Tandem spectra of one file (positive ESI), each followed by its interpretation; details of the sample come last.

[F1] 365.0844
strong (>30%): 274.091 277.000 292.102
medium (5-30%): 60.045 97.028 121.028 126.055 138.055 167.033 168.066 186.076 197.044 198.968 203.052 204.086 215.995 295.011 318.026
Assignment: By mass alone: 168.066 C8H10NO3+, 138.055 C7H8NO2+, 126.055 C6H8NO2+, 97.028 C5H5O2+, 60.045 C2H6NO+. tR 145 s.

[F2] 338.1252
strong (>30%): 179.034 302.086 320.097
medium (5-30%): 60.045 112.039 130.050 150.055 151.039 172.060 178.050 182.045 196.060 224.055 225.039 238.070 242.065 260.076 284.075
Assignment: By mass alone: 172.060 C7H10NO4+, 130.050 C5H8NO3+, 112.039 C5H6NO2+, 60.045 C2H6NO+. tR 150 s.

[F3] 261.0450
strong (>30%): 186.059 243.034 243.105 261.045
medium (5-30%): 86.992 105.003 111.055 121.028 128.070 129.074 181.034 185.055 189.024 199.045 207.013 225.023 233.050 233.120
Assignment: Neutral losses: H2O to 243.034, 2 H2O to 225.023, 3 H2O to 207.013. tR 149 s.

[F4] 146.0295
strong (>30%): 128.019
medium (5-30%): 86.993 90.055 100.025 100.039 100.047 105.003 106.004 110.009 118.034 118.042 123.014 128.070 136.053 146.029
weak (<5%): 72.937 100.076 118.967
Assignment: Neutral losses: H2O to 128.019, CO to 118.034, CH2O2 to 100.025. tR 144 s.

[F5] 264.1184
strong (>30%): 132.077 [C4H10N3O2+ loss of C5H8O4] 186.076 [C8H12NO4+ loss of CH6N2O2] 264.119 [C9H18N3O6+ (precursor)]
medium (5-30%): 204.086 [C8H14NO5+ loss of CH4N2O] 246.097
weak (<5%): 90.055 [C3H8NO2+ loss of C6H10N2O4] 123.044 [C7H7O2+ loss of C2H11N3O4]
Assignment: Best ion formula, uncertain: C9H18N3O6+. Likely class: Carboxylic acids and derivatives. (p = 0.76). tR 138 s.

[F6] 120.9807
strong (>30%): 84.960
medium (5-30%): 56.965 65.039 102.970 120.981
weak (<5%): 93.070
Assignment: Likely inorganic or metal-containing ion. (p = 0.80). tR 144 s.

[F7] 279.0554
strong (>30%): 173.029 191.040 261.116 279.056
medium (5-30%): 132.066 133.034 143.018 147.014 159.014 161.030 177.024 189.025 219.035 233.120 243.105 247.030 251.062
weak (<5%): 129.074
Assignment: Neutral losses: CO to 251.062, C2H4O2 to 219.035, C5H8O4 to 147.014. tR 152 s.

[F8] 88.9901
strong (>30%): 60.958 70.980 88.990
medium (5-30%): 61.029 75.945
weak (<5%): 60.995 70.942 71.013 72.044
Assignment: Likely inorganic or metal-containing ion. (p = 0.80). tR 141 s.

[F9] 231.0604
strong (>30%): 114.055 [C5H8NO2+ loss of C3H3NO4] 185.091 195.040 [C8H7N2O4+ loss of 2 H2O] 213.050 [C8H9N2O5+ loss of H2O]
medium (5-30%): 68.049 [C4H6N+ loss of C4H5NO6] 70.065 [C4H8N+ loss of C4H3NO6] 125.034 [C5H5N2O2+ loss of C3H6O4] 143.045 [C5H7N2O3+ loss of C3H4O3] 147.014 147.050 156.048 157.035 171.039 [C6H7N2O4+ loss of C2H4O2] 175.044 185.029 203.040
weak (<5%): 189.023 221.050
Assignment: Likely formula C8H10N2O6 ([M+H]+, ion C8H11N2O6+). (p = 0.80). tR 147 s.

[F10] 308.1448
strong (>30%): 116.070 [C5H10NO2+ loss of C6H12N2O5] 143.081 [C6H11N2O2+ loss of C5H11NO5] 161.092 [C6H13N2O3+ loss of C5H9NO4] 185.092 [C8H13N2O3+ loss of C3H9NO4] 189.087 [C7H13N2O4+ loss of C4H9NO3] 272.123 [C11H18N3O5+ loss of 2 H2O]
medium (5-30%): 60.045 [C2H6NO+] 74.060 [C3H8NO+] 98.060 [C5H8NO+] 120.065 [C4H10NO3+ loss of C7H12N2O4] 128.071 [C6H10NO2+ loss of C5H12N2O5] 171.076 [C7H11N2O3+ loss of C4H11NO4] 221.113 [C8H17N2O5+ loss of C3H5NO2] 222.052 231.097 [C9H15N2O5+ loss of C2H7NO2] 262.046 280.057 290.134 [C11H20N3O6+ loss of H2O]
Assignment: Tentatively Ser-Thr-Thr, CC(O)C(NC(=O)C(NC(=O)C(N)CO)C(C)O)C(=O)O or a related isomer (C11H21N3O7, [M+H]+). Likely class: Polypeptides. (p = 0.67). tR 143 s.
Possible structures for C11H21N3O7 [M+H]+ (probability): Ser-Thr-Thr, CC(O)C(NC(=O)C(NC(=O)C(N)CO)C(C)O)C(=O)O: 0.67; other: 0.33

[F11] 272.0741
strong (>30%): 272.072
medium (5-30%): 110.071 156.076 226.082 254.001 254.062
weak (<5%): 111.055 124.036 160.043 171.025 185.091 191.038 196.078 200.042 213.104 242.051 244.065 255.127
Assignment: By mass alone: 156.076 C6H10N3O2+, 111.055 C5H7N2O+, 110.071 C5H8N3+. tR 139 s.

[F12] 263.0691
strong (>30%): 142.050 [C6H8NO3+ loss of C3H7NO2S]
medium (5-30%): 84.044 [C4H6NO+ loss of C5H9NO4S] 96.044 [C5H6NO+ loss of C4H9NO4S] 122.027 [C3H8NO2S+ loss of C6H7NO3] 130.050 [C5H8NO3+ loss of C4H7NO2S] 144.065 [C6H10NO3+ loss of C3H5NO2S] 160.989 [C5H5O4S+ loss of C4H10N2O] 171.050 188.985 [C6H5O5S+ loss of C3H10N2] 245.113
weak (<5%): 126.055 [C6H8NO2+ loss of C3H7NO3S] 147.014 173.029 179.000 [C5H7O5S+ loss of C4H8N2] 245.030
Assignment: Likely formula C9H14N2O5S ([M+H]+, ion C9H15N2O5S+). Likely class: Carboxylic acids and derivatives. (p = 0.79). tR 151 s.
Possible structures for C9H14N2O5S [M+H]+ (probability): C=NC(CCC(=O)NC(CS)C(=O)O)C(=O)O (in silico): 0.18; other: 0.82

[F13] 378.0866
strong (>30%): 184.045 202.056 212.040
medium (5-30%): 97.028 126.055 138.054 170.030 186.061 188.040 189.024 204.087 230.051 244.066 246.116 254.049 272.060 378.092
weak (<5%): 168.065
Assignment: Neutral losses: C6H8O6 to 202.056. By mass alone: 126.055 C6H8NO2+, 97.028 C5H5O2+. tR 149 s.

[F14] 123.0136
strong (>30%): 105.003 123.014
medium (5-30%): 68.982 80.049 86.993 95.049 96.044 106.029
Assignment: Neutral losses: H2O to 105.003, 2 H2O to 86.993. tR 139 s.

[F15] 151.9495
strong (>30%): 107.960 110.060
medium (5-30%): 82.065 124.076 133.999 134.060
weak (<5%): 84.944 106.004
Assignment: Neutral losses: CO2 to 107.960. tR 147 s.

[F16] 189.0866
strong (>30%): 189.086 [C7H13N2O4+ (precursor)]
medium (5-30%): 85.040 [C3H5N2O+ loss of C4H8O3] 113.034 [C4H5N2O2+ loss of C3H8O2] 143.091 161.091 [C6H13N2O3+ loss of CO] 171.074
weak (<5%): 82.065 [C5H8N+ loss of C2H5NO4] 84.044 [C4H6NO+ loss of C3H7NO3] 105.003 116.070 [C5H10NO2+ loss of C2H3NO2] 129.102 143.044 [C5H7N2O3+ loss of C2H6O] 143.081 [C6H11N2O2+ loss of CH2O2] 147.013 147.025 153.065 [C7H9N2O2+ loss of 2 H2O] 161.029 171.085
Assignment: Likely formula C7H12N2O4 ([M+H]+, ion C7H13N2O4+). (p = 0.80). tR 141 s.

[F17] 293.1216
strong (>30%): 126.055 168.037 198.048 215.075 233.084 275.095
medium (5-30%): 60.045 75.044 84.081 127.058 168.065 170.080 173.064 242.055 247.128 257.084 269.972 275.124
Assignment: Neutral losses: C6H6 to 215.075. By mass alone: 168.065 C8H10NO3+, 126.055 C6H8NO2+, 84.081 C5H10N+, 75.044 C3H7O2+, 60.045 C2H6NO+. tR 138 s.

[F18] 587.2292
strong (>30%): 138.055 [C7H8NO2+] 168.065 [C8H10NO3+] 204.086 [C8H14NO5+]
medium (5-30%): 126.055 [C6H8NO2+] 144.065 [C6H10NO3+] 186.076 [C8H12NO4+] 222.097 [C8H16NO6+] 366.139 [C14H24NO10+]
Assignment: Likely formula C22H38N2O16 ([M+H]+, ion C22H39N2O16+). Likely class: Organooxygen compounds. (p = 0.97). tR 153 s.
Possible structures for C22H38N2O16 [M+H]+ (probability): beta-Gal-(1->3)-[beta-GlcNAc-(1->6)]-GalNAc, CC(=O)NC1C(OCC2OC(O)C(NC(C)=O)C(OC3OC(CO)C(O)C(O)C3O)C2O)OC(CO)C(O)C1O: 0.22; other: 0.78

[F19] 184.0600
strong (>30%): 140.034 [C6H6NO3+ loss of C2H4O] 184.060 [C8H10NO4+ (precursor)]
medium (5-30%): 124.039 [C6H6NO2+ loss of C2H4O2] 138.066
weak (<5%): 112.039 [C5H6NO2+ loss of C3H4O2] 142.049 [C6H8NO3+ loss of C2H2O] 160.046 166.061
Assignment: Best ion formula, uncertain: C8H10NO4+. This ion alone may not settle the call. (p = 0.85). tR 143 s.

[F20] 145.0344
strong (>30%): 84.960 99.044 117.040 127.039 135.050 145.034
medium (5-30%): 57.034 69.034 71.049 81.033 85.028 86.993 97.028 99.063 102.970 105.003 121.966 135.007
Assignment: Neutral losses: CO to 117.040. tR 154 s.

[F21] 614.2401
strong (>30%): 126.055 [C6H8NO2+] 186.076 [C8H12NO4+] 204.086 [C8H14NO5+] 249.107 [C9H17N2O6+]
medium (5-30%): 138.055 [C7H8NO2+] 144.066 [C6H10NO3+] 148.060 [C5H10NO4+] 168.065 [C8H10NO3+] 231.097 [C9H15N2O5+] 366.137 452.188 [C17H30N3O11+ loss of C6H10O5]
weak (<5%): 60.045 [C2H6NO+]
Assignment: Best ion formula, uncertain: C23H40N3O16+. (p = 0.51). tR 139 s.
Possible structures for C23H39N3O16 [M+H]+ (probability): CC(=O)NC1C(OC(C)C(N)C(=O)O)OC(COC2(C(=O)O)CC(O)C(NC(C)=O)C(C(O)C(O)CO)O2)C(O)C1O: 0.34; other: 0.66

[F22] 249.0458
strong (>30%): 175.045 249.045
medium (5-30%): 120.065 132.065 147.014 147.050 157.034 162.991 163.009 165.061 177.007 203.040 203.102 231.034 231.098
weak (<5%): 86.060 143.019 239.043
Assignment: Neutral losses: CH2O2 to 203.040, C2H2O3 to 175.045. tR 149 s.

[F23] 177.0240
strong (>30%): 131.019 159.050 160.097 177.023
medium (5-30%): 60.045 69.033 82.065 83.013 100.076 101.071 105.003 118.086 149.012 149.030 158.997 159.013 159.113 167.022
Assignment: Neutral losses: H2O to 159.013, CO to 149.030, CH2O2 to 131.019. tR 142 s.

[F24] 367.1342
strong (>30%): 138.055 [C7H8NO2+] 139.058 168.065 [C8H10NO3+ loss of C5H13NO7] 169.069 283.092 [C12H15N2O6+ loss of CH8O4]
medium (5-30%): 96.044 [C5H6NO+] 110.071 126.055 [C6H8NO2+] 186.076 [C8H12NO4+ loss of C5H11NO6] 187.080 204.086 [C8H14NO5+ loss of C5H9NO5] 205.088 230.139 [C11H20NO4+ loss of C2H3NO6] 264.108 [C10H18NO7+ loss of C3H5NO3] 292.104 313.104 [C13H17N2O7+ loss of 3 H2O] 331.113 [C13H19N2O8+ loss of 2 H2O] 349.123 [C13H21N2O9+ loss of H2O]
Assignment: Best ion formula, uncertain: C13H23N2O10+. (p = 0.83). tR 149 s.

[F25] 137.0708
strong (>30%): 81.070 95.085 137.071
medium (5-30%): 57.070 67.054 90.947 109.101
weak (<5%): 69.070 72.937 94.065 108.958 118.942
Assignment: Ion formula C7H9N2O+; adduct and structure open. tR 141 s.

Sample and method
Species: Homo sapiens
Run details: material: meconium; method: LC-MS/MS positive, data-dependent MS2 setting IE2
Title: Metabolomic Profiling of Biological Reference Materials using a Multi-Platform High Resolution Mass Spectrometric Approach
Keywords: Metabolomics, Biofluid
